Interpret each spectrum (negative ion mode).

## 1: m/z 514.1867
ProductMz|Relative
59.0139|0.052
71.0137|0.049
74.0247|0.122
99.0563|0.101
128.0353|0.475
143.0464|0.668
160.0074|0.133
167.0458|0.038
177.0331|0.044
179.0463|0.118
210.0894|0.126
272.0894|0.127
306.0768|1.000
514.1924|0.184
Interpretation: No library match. Tentative formulas, best first: C22H32N3O9S- 0.51. Top candidate: [M-H]- of C22H33N3O9S. If C22H32N3O9S-: assigned ions: 306.0768 C10H16N3O6S-, 272.0894 C10H14N3O6-, 210.0894 C9H12N3O3-, 179.0463 C8H7N2O3-, 160.0074 C5H6NO3S-, 143.0464 C5H7N2O3-, 128.0353 C5H6NO3-, 99.0563 C4H7N2O-, 74.0247 C2H4NO2-, 71.0137 C3H3O2-, 59.0139 C2H3O2-. Collision energy 27.5.

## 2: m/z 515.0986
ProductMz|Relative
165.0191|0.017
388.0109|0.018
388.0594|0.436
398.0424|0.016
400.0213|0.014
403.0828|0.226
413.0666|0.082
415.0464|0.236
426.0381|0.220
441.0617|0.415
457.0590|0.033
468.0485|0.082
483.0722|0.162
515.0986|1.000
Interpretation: Tentative composition C28H19O10-. Collision energy 27.5.
Peaks: 388.0594: C22H12O7-•; 403.0828: C23H15O7-; 413.0666: C24H13O7-; 441.0617: C25H13O8- (loss of C3H6O2); 483.0722: C27H15O9- (loss of CH4O); 515.0986: C28H19O10- (precursor)

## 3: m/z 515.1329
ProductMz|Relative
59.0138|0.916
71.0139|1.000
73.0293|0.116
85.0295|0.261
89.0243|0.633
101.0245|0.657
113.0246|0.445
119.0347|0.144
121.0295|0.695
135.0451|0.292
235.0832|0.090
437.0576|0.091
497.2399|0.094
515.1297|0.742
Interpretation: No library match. Tentative formulas, best first: C22H28O12P- 0.77. Top candidate: [M-H]- of C22H29O12P. If C22H28O12P-: fragments: 235.0832 C9H15O7-, 135.0451 C8H7O2-, 121.0295 C7H5O2-, 119.0347 C4H7O4-, 113.0246 C5H5O3-, 101.0245 C4H5O3-, 89.0243 C3H5O3-, 85.0295 C4H5O2-, 73.0293 C3H5O2-, 71.0139 C3H3O2-, 59.0138 C2H3O2-. Collision energy 27.5.

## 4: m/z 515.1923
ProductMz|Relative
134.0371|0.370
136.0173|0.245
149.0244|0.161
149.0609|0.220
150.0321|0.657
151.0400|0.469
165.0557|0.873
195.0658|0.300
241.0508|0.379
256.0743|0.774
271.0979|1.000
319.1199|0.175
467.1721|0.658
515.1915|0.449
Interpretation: Tentatively COc1cc(C(O)C(CO)Oc2ccc(C(O)C(CO)c3ccc(O)c(OC)c3)cc2OC)ccc1O or a related isomer (C27H32O10, [M-H]-). Collision energy 27.5.
Chance of each structure for C27H32O10 [M-H]-: 0.39 COc1cc(C(O)C(CO)Oc2ccc(C(O)C(CO)c3ccc(O)c(OC)c3)cc2OC)ccc1O; 0.61 none of these
Peaks: 134.0371: C8H6O2-•; 136.0173: C7H4O3-•; 149.0244: C8H5O3-; 149.0609: C9H9O2-; 150.0321: C8H6O3-•; 151.0400: C8H7O3-; 165.0557: C9H9O3-; 195.0658: C10H11O4-; 241.0508: C14H9O4-; 256.0743: C15H12O4-•; 271.0979: C16H15O4-; 319.1199: C17H19O6-; 467.1721: C26H27O8- (loss of CH4O2); 515.1915: C27H31O10- (precursor)

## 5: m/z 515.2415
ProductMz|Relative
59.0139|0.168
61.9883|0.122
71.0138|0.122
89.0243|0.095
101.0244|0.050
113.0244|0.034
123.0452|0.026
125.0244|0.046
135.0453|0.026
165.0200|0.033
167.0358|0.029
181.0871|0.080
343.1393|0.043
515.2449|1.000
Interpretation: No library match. No formula scored well. Small ions: 125.0244 C6H5O3-, 123.0452 C7H7O2-, 113.0244 C5H5O3-, 101.0244 C4H5O3-, 89.0243 C3H5O3-, 71.0138 C3H3O2-, 59.0139 C2H3O2-. Collision energy 27.5.

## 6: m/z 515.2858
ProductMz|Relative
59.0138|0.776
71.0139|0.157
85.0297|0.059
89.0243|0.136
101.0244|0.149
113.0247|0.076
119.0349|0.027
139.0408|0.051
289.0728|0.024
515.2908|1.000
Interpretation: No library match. No formula scored well. Small ions: 113.0247 C5H5O3-, 101.0244 C4H5O3-, 89.0243 C3H5O3-, 85.0297 C4H5O2-, 71.0139 C3H3O2-, 59.0138 C2H3O2-. Collision energy 27.5.

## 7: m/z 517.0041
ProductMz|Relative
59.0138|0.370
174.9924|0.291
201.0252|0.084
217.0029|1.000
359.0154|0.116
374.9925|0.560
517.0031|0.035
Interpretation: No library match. Tentative formulas, best first: C17H13N2O15S- 0.13. Small ions: 59.0138 C2H3O2-. Collision energy 27.5.

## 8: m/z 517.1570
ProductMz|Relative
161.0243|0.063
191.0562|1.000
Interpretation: Tentative composition C22H29O14-. Collision energy 27.5.
Peaks: 161.0243: C9H5O3-; 191.0562: C7H11O6-

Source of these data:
Species named by the depositors: Taxus wallichiana var. chinensis
Mass spectrometer: Q Exactive
Dataset: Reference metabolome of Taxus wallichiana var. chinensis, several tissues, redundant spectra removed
